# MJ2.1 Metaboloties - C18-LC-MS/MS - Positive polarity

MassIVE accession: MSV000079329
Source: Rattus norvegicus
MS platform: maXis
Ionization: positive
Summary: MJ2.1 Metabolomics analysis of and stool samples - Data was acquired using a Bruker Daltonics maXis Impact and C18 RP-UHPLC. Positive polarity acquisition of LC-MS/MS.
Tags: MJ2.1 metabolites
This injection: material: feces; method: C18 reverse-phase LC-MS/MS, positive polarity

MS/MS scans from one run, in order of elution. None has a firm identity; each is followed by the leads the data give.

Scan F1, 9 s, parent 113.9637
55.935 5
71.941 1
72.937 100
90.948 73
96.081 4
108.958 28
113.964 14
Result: Reads as iron adduct ion (FeC2H4NO+). Estimated probability 0.97.

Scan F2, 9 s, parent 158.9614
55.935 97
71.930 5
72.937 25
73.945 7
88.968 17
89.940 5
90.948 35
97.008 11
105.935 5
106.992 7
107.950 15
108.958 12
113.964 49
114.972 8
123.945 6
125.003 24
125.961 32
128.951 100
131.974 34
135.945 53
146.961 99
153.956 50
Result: Reads as inorganic or metal-containing ion. Estimated probability 0.80.

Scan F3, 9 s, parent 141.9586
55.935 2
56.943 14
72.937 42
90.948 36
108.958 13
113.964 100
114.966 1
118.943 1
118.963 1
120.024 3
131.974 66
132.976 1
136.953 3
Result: Reads as inorganic or metal-containing ion. Estimated probability 0.80.

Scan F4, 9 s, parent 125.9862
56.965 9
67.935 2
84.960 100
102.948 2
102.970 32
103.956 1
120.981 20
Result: Reads as calcium adduct ion (CaC3H4NO2+). Estimated probability 0.65.

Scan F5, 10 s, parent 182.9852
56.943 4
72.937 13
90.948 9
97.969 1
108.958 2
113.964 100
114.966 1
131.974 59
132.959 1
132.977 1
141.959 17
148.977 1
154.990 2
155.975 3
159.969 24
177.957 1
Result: Reads as inorganic or metal-containing ion. Estimated probability 0.80.

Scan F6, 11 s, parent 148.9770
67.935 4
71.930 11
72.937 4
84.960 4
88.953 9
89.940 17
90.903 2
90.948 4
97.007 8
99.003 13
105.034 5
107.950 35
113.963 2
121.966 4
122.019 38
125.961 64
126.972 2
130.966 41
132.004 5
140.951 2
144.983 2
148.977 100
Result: Reads as inorganic or metal-containing ion. Estimated probability 0.80.

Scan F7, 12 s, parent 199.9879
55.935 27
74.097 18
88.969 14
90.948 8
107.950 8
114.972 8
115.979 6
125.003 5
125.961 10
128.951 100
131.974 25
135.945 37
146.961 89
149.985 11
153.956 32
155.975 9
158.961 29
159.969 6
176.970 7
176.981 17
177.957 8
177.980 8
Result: Reads as inorganic or metal-containing ion. Estimated probability 0.80.

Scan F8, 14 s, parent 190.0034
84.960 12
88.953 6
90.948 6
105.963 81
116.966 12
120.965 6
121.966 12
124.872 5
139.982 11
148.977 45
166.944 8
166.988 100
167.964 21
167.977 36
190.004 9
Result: Reads as inorganic or metal-containing ion. Estimated probability 0.80.
